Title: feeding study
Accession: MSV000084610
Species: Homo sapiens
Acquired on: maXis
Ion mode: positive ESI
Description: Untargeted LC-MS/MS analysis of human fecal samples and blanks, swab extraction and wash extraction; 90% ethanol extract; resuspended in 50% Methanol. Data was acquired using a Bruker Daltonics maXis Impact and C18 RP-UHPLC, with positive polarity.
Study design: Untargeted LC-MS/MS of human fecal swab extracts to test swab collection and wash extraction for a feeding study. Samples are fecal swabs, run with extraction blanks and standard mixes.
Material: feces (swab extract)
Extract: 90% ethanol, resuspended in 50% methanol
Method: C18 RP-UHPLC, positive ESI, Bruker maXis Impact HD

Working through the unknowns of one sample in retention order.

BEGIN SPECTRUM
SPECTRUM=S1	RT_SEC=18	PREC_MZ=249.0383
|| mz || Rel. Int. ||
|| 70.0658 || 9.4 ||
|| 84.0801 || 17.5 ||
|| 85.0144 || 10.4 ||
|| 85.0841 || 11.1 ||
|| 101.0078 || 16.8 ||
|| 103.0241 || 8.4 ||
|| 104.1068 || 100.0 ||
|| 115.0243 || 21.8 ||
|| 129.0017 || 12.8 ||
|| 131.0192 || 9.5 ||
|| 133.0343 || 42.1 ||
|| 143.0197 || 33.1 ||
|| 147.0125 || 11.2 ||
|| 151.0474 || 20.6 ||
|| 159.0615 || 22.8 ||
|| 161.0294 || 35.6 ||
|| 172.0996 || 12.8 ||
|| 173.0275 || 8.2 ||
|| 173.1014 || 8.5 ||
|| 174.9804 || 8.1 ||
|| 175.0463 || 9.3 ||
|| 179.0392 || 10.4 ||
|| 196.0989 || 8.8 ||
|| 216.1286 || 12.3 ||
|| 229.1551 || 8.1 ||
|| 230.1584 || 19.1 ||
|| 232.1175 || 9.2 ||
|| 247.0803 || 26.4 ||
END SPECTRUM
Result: By mass alone: 70.0658 C4H8N+.

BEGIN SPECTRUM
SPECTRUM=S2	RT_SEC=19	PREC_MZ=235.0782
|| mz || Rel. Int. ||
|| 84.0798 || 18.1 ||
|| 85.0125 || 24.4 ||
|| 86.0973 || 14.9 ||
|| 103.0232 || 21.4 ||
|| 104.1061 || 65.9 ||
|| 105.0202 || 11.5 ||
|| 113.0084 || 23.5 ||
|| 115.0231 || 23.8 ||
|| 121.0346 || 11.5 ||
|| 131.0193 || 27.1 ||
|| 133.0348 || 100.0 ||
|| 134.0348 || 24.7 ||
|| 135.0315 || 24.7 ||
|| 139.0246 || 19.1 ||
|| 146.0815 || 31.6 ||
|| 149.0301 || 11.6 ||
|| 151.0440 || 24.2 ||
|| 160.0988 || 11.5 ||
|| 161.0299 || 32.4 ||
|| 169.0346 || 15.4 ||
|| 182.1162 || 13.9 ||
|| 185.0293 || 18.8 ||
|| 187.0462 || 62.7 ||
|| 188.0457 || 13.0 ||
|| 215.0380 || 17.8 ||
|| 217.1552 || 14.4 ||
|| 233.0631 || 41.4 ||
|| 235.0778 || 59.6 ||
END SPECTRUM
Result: By mass alone: 84.0798 C5H10N+. Commonly read as 84.0798 (lysine or pipecolate immonium), though other structures fit.

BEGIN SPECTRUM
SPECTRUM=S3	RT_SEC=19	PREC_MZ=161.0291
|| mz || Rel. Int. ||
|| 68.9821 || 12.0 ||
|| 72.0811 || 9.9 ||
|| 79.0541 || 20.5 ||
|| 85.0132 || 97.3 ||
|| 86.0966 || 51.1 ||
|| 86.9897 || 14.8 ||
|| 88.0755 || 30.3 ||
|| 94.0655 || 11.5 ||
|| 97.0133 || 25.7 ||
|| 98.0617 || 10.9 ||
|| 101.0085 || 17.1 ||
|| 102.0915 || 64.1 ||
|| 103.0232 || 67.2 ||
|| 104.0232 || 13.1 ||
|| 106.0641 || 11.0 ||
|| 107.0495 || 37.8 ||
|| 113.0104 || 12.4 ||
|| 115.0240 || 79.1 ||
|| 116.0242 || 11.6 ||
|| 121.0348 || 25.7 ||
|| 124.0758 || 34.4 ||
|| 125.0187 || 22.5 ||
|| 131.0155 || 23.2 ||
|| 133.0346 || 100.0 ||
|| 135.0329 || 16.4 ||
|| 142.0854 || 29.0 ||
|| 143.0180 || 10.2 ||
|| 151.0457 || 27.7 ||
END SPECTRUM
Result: Neutral losses: CO to 133.0346, CH2O2 to 115.0240, C2H4O2 to 101.0085, CH2O2 + H2O to 97.0133.

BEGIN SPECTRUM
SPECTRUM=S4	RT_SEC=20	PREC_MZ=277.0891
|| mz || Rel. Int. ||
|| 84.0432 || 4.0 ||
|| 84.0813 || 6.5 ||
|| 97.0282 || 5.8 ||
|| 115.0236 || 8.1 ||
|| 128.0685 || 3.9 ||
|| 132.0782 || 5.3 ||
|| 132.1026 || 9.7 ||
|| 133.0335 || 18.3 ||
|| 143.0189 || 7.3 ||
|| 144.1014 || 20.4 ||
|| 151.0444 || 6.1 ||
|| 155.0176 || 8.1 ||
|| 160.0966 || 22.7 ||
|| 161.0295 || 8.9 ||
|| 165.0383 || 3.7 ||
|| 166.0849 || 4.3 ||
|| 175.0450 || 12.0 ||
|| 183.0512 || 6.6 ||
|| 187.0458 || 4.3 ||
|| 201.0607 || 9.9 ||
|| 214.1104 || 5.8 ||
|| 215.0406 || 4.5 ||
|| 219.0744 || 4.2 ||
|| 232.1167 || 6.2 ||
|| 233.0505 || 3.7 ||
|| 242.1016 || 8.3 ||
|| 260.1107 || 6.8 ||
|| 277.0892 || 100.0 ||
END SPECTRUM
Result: By mass alone: 84.0813 C5H10N+. Commonly read as 84.0813 (lysine or pipecolate immonium), though other structures fit.

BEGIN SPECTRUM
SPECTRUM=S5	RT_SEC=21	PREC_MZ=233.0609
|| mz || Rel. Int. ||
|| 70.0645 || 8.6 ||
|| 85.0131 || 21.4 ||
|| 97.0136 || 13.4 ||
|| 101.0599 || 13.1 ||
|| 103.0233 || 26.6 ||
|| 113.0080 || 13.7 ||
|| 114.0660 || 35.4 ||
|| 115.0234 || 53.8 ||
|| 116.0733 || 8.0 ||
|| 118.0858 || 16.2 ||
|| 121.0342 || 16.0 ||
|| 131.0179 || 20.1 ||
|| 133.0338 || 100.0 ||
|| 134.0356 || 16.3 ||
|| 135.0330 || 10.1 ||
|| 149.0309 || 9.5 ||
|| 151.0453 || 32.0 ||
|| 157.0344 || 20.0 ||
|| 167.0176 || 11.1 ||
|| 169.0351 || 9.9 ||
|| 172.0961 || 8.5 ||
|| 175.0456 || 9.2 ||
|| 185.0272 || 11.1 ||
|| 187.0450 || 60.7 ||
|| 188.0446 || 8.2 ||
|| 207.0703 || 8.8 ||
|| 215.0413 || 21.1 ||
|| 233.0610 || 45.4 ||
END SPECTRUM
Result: Unassigned.

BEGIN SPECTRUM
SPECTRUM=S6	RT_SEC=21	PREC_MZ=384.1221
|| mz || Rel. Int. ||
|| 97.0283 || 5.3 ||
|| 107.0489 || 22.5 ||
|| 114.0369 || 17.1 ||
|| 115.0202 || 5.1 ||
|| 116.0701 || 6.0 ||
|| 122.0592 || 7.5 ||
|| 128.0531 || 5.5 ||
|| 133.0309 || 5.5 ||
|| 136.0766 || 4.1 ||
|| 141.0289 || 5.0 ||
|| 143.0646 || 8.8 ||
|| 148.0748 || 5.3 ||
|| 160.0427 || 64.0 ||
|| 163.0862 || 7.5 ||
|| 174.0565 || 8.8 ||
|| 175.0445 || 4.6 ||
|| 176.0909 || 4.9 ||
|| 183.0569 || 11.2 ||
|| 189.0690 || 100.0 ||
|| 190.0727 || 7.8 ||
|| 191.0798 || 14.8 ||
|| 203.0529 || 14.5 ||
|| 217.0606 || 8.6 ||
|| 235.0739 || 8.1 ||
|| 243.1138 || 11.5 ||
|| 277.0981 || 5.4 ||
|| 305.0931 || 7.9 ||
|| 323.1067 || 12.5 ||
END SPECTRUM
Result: Tentatively amoxicilloic acid, CC1(C)SC(C(NC(=O)C(N)c2ccc(O)cc2)C(=O)O)NC1C(=O)O or a related isomer (C16H21N3O6S, [M+H]+).
Structure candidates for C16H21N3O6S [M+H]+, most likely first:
- amoxicilloic acid, CC1(C)SC(C(NC(=O)C(N)c2ccc(O)cc2)C(=O)O)NC1C(=O)O (0.58)
- something else (0.42)
Peaks:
- m/z 97.0283 C5H5O2+
- m/z 107.0489 C7H7O+
- m/z 114.0369 C5H8NS+
- m/z 116.0701 C5H10NO2+
- m/z 122.0592 C7H8NO+
- m/z 128.0531 C6H10NS+
- m/z 136.0766 C8H10NO+
- m/z 141.0289 C5H5N2O3+
- m/z 143.0646 C6H11N2S+
- m/z 148.0748 C9H10NO+
- m/z 160.0427 C6H10NO2S+
- m/z 163.0862 C9H11N2O+
- m/z 174.0565 C10H8NO2+
- m/z 176.0909 C7H14NO4+
- m/z 183.0569 C11H7N2O+
- m/z 203.0529 C12H11OS+
- m/z 217.0606 C11H9N2O3+
- m/z 235.0739 C8H15N2O4S+
- m/z 243.1138 C14H15N2O2+
- m/z 323.1067 C15H19N2O4S+ loss of CH3NO2

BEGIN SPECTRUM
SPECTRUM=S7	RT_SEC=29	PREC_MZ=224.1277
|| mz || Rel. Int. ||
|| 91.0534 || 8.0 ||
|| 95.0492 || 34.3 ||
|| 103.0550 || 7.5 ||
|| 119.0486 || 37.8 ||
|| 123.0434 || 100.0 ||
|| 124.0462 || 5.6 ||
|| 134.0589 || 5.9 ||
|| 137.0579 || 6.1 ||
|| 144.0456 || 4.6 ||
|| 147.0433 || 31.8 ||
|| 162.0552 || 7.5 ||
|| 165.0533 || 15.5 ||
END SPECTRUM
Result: Likely tyrosine betaine, C[N+](C)(C)C(Cc1ccc(O)cc1)C(=O)O (C12H18NO3, [M]+).
Structure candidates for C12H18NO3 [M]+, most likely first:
- tyrosine betaine, C[N+](C)(C)C(Cc1ccc(O)cc1)C(=O)O (0.70)
- something else (0.30)
Peaks:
- m/z 91.0534 C7H7+ benzyl/tropylium
- m/z 95.0492 C6H7O+
- m/z 103.0550 C8H7+
- m/z 119.0486 C8H7O+
- m/z 123.0434 C7H7O2+
- m/z 134.0589 C8H8NO+ loss of C4H10O2
- m/z 144.0456 C9H6NO+ loss of C3H12O2
- m/z 147.0433 C9H7O2+ loss of C3H11NO
- m/z 162.0552 C9H8NO2+ loss of C3H10O

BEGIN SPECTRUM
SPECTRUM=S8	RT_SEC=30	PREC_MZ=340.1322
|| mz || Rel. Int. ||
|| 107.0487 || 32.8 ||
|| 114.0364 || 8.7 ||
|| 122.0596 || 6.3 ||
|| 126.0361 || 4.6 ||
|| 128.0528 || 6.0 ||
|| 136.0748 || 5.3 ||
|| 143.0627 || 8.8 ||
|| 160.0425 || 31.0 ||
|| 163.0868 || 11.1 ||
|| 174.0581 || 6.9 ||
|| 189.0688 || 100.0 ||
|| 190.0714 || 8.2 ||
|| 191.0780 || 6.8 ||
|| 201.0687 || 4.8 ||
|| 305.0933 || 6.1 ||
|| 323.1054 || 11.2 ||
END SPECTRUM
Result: [M+H]+ of C15H21N3O4S; best candidate, uncertain: CC1(C)SC(CNC(=O)C(N)c2ccc(O)cc2)NC1C(=O)O. Class: Carboxylic acids and derivatives.
Structure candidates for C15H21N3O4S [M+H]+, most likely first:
- CC1(C)SC(CNC(=O)C(N)c2ccc(O)cc2)NC1C(=O)O (0.63)
- something else (0.37)
Peaks:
- m/z 107.0487 C7H7O+
- m/z 114.0364 C5H8NS+
- m/z 122.0596 C7H8NO+
- m/z 126.0361 C6H8NS+
- m/z 128.0528 C6H10NS+
- m/z 136.0748 C8H10NO+
- m/z 143.0627 C6H11N2S+
- m/z 160.0425 C6H10NO2S+
- m/z 163.0868 C9H11N2O+
- m/z 174.0581 C7H12NO2S+
- m/z 189.0688 C7H13N2O2S+
- m/z 201.0687 C8H13N2O2S+
- m/z 305.0933 C15H17N2O3S+ loss of H2O + NH3
- m/z 323.1054 C15H19N2O4S+ loss of NH3

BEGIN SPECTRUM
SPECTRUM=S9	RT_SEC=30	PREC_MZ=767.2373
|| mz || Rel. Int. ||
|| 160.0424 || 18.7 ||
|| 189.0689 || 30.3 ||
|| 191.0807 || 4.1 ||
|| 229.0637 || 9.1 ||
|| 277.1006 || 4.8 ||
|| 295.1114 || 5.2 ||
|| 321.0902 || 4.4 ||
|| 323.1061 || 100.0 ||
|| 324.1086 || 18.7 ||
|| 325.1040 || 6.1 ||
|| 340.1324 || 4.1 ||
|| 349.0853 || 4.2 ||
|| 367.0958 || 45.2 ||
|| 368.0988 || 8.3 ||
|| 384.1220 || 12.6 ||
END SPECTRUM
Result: Ion formula probably C32H43N6O12S2+. Class: Carboxylic acids and derivatives.
Structure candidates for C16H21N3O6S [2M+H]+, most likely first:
- amoxicilloic acid, CC1(C)SC(C(NC(=O)C(N)c2ccc(O)cc2)C(=O)O)NC1C(=O)O (0.30)
- CC(C)(S)C(N=CC(NC(=O)C(N)c1ccc(O)cc1)C(=O)O)C(=O)O (0.06)
- something else (0.64)
Peaks:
- m/z 160.0424 C6H10NO2S+
- m/z 191.0807 C10H11N2O2+

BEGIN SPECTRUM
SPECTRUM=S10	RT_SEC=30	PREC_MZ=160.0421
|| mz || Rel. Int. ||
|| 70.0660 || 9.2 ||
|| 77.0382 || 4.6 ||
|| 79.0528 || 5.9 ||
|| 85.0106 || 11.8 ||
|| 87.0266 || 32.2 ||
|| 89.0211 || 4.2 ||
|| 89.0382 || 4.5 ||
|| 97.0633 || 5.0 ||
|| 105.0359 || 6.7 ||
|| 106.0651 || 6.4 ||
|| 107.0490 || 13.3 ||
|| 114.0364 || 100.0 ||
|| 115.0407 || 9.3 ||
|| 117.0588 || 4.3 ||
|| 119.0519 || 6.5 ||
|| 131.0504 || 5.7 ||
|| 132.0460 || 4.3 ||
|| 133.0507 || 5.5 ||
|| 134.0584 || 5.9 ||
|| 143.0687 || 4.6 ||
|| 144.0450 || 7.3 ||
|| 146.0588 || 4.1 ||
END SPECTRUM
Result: Ion formula probably C6H10NO2S+. A better scan would help confirm this.
Peaks:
- m/z 70.0660 C4H8N+ loss of C2H2O2S
- m/z 77.0382 C6H5+ loss of H5NO2S
- m/z 85.0106 C4H5S+ loss of C2H5NO2
- m/z 87.0266 C4H7S+ loss of C2H3NO2
- m/z 105.0359 C4H9OS+ loss of C2HNO
- m/z 114.0364 C5H8NS+ loss of CH2O2

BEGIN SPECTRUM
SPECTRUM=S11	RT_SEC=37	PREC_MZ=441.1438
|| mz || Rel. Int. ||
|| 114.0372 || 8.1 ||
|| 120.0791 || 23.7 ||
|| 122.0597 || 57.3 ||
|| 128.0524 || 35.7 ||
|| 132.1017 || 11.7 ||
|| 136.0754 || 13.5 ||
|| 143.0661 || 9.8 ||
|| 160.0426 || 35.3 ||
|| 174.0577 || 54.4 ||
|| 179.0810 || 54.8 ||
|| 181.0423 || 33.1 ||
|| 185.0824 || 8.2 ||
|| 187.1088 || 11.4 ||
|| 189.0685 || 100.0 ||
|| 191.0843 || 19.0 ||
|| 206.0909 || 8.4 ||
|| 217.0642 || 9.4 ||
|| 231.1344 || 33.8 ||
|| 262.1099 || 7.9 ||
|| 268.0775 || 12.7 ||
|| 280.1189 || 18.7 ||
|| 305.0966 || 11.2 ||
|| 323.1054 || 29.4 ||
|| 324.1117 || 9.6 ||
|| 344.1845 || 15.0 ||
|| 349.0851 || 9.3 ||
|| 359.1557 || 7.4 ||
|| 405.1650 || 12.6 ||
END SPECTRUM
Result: C18H25N4O7S+; most likely C18H24N4O7S as [M+H]+. No structure assigned. Class: Carboxylic acids and derivatives.
Peaks:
- m/z 114.0372 C5H8NS+
- m/z 122.0597 C7H8NO+
- m/z 128.0524 C6H10NS+
- m/z 132.1017 C6H14NO2+
- m/z 136.0754 C8H10NO+
- m/z 160.0426 C6H10NO2S+
- m/z 174.0577 C7H12NO2S+
- m/z 179.0810 C9H11N2O2+
- m/z 181.0423 C8H9N2OS+
- m/z 187.1088 C8H15N2O3+
- m/z 206.0909 C10H12N3O2+
- m/z 231.1344 C10H19N2O4+
- m/z 262.1099 C11H20NO4S+
- m/z 280.1189 C14H18NO5+
- m/z 305.0966 C15H17N2O3S+
- m/z 323.1054 C15H19N2O4S+
- m/z 349.0851 C16H17N2O5S+ loss of C2H8N2O2

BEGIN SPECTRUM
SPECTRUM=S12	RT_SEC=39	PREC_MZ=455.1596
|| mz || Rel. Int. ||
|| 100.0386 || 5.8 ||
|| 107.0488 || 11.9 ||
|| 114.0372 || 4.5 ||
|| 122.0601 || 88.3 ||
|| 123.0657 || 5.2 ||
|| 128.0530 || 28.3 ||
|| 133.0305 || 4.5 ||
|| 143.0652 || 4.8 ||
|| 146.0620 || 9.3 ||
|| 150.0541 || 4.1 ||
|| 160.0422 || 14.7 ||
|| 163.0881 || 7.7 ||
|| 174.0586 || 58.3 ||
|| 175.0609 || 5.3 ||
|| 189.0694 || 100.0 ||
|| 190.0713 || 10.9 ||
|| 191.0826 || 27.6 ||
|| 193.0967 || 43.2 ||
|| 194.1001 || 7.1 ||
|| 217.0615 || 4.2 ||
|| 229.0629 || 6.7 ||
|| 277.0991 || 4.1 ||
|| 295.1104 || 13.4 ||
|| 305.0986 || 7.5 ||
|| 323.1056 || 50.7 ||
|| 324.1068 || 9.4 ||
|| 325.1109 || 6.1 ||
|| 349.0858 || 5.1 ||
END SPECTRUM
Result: C19H27N4O7S+; most likely C19H26N4O7S as [M+H]+. No structure assigned. Class: Carboxylic acids and derivatives.
Structure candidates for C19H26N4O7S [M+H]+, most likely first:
- CC(N)C(=O)NC(C(=O)NC(C(=O)O)C1NC(C(=O)O)C(C)(C)S1)c1ccc(O)cc1 (in silico) (0.10)
- something else (0.90)
Peaks:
- m/z 100.0386 C4H6NO2+
- m/z 107.0488 C7H7O+
- m/z 114.0372 C5H8NS+
- m/z 122.0601 C7H8NO+
- m/z 128.0530 C6H10NS+
- m/z 143.0652 C6H11N2S+
- m/z 150.0541 C8H8NO2+
- m/z 160.0422 C6H10NO2S+
- m/z 163.0881 C9H11N2O+
- m/z 174.0586 C7H12NO2S+
- m/z 191.0826 C10H11N2O2+
- m/z 193.0967 C10H13N2O2+
- m/z 349.0858 C16H17N2O5S+

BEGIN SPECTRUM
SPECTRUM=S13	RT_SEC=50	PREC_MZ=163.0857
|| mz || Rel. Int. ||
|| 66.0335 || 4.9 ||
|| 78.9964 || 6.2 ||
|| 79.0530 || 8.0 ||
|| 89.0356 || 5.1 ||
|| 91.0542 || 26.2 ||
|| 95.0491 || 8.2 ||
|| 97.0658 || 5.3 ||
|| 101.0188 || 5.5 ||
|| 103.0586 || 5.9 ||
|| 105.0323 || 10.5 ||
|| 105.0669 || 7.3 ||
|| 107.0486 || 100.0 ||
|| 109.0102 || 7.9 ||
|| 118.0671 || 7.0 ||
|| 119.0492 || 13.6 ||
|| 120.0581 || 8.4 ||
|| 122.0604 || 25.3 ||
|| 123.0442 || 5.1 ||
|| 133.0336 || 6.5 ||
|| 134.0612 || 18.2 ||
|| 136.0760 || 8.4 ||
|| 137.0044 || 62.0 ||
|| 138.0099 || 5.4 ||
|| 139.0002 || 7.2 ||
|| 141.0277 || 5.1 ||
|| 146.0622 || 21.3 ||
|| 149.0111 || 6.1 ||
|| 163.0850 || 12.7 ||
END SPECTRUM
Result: By mass alone: 97.0658 C6H9O+, 91.0542 C7H7+. Commonly read as 91.0542 (benzyl or tropylium), though other structures fit.

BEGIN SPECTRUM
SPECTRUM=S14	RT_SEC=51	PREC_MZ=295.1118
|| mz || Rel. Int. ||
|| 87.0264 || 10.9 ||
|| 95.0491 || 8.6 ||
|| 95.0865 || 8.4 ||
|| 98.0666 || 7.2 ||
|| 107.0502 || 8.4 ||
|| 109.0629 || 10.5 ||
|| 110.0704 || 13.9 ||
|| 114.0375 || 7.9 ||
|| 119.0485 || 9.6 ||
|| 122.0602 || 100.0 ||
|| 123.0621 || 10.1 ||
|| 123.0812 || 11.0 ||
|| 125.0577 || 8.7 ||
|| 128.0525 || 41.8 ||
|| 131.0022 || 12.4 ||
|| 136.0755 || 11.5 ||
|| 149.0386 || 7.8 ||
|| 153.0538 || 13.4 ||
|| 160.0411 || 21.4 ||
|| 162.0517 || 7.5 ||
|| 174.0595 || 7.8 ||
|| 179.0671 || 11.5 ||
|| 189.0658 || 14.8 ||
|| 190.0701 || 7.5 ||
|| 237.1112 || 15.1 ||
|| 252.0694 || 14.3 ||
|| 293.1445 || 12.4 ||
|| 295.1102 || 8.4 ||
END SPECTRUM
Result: By mass alone: 107.0502 C7H7O+, 95.0865 C7H11+.

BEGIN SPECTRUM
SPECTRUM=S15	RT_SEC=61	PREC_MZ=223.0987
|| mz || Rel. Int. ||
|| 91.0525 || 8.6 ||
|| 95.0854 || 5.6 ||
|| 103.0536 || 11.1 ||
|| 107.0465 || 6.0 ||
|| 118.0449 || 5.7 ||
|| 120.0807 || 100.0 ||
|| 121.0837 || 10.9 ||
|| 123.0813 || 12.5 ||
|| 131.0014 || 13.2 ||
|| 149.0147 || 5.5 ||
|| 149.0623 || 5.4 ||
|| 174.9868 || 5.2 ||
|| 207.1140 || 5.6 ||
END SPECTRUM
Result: Formula candidates: C13H11N4+ 0.10. By mass alone: 120.0807 C8H10N+, 95.0854 C7H11+. Commonly read as 120.0807 (phenylalanine immonium), though other structures fit.

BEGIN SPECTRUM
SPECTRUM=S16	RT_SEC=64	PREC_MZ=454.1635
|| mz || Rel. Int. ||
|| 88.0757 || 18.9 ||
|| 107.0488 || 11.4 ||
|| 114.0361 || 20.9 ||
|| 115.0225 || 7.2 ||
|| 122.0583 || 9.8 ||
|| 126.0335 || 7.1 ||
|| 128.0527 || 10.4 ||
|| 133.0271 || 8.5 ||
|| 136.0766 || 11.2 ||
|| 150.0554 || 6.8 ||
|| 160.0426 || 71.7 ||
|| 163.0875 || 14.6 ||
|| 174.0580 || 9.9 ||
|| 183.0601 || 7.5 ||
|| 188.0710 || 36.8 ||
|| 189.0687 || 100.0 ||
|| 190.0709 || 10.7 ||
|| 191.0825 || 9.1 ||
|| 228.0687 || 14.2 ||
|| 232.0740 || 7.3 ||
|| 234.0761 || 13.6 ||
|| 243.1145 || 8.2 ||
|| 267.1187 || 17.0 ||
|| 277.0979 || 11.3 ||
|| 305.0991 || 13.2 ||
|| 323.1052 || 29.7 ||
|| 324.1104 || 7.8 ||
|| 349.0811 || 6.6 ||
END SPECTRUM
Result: By mass alone: 136.0766 C8H10NO+, 88.0757 C4H10NO+.

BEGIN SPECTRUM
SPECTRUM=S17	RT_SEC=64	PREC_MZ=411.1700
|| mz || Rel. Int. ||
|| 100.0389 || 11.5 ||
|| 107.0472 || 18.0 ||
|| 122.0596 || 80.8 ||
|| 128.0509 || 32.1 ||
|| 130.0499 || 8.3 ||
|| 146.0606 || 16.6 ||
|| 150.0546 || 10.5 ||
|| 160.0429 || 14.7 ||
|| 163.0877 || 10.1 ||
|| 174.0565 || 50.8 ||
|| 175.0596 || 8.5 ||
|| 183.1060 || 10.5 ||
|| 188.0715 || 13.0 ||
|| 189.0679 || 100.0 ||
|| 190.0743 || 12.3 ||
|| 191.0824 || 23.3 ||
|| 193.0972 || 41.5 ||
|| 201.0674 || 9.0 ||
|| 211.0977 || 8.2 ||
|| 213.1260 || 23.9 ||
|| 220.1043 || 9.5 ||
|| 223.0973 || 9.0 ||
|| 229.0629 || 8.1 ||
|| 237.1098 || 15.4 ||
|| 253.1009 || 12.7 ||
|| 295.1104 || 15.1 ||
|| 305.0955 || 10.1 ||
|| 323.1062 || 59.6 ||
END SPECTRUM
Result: Ion formula probably C18H27N4O5S+.
Structure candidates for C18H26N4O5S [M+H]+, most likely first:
- CC(N)C(=O)NC(C(=O)NCC1NC(C(=O)O)C(C)(C)S1)c1ccc(O)cc1 (in silico) (0.11)
- something else (0.89)
Peaks:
- m/z 100.0389 C4H6NO2+
- m/z 122.0596 C7H8NO+
- m/z 128.0509 C9H6N+
- m/z 130.0499 C5H8NO3+
- m/z 146.0606 C9H8NO+
- m/z 150.0546 C8H8NO2+
- m/z 160.0429 C6H10NO2S+
- m/z 163.0877 C9H11N2O+
- m/z 174.0565 C10H8NO2+
- m/z 188.0715 C11H10NO2+
- m/z 189.0679 C7H13N2O2S+
- m/z 191.0824 C10H11N2O2+
- m/z 193.0972 C10H13N2O2+
- m/z 201.0674 C11H9N2O2+
- m/z 253.1009 C12H17N2O2S+
- m/z 305.0955 C15H17N2O3S+
- m/z 323.1062 C15H19N2O4S+ loss of C3H8N2O

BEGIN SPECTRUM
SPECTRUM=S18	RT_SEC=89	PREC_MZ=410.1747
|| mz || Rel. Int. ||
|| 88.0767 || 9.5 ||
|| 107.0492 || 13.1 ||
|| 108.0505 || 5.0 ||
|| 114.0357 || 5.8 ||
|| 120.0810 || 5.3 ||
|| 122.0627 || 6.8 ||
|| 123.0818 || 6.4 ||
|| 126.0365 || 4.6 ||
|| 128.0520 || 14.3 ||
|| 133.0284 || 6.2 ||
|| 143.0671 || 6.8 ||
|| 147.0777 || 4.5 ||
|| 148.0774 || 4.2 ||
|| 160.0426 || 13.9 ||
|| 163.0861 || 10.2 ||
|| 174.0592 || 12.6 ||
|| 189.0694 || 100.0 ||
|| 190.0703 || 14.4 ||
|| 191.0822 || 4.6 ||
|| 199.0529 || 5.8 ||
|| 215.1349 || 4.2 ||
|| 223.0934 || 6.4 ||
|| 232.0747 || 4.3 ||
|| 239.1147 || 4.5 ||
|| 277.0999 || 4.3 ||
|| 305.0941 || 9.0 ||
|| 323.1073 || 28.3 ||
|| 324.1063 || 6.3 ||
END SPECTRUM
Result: By mass alone: 120.0810 C8H10N+, 88.0767 C4H10NO+.

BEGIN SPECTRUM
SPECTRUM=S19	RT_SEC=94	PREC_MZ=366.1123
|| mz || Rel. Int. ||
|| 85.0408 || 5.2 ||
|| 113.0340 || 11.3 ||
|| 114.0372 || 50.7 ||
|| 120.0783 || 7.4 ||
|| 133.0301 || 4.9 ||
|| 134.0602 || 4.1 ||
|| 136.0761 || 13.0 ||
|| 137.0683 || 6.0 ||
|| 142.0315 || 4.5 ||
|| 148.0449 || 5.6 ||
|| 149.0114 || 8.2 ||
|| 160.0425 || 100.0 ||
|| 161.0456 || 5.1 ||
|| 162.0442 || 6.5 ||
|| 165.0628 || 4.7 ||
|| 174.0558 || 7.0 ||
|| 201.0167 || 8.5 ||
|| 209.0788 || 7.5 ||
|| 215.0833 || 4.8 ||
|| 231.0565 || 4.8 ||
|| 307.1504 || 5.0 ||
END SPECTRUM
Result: C16H20N3O5S+; most likely C16H19N3O5S as [M+H]+. No structure assigned. Class: Peptidomimetics.
Structure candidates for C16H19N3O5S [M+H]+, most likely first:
- amoxicillin diketopiperazine, CC1(C)SC(C2NC(=O)C(c3ccc(O)cc3)NC2=O)NC1C(=O)O (0.18)
- something else (0.82)
Peaks:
- m/z 85.0408 C3H5N2O+
- m/z 113.0340 C4H5N2O2+
- m/z 114.0372 C5H8NS+
- m/z 134.0602 C8H8NO+
- m/z 136.0761 C8H10NO+
- m/z 142.0315 C6H8NOS+
- m/z 160.0425 C6H10NO2S+
- m/z 174.0558 C10H8NO2+
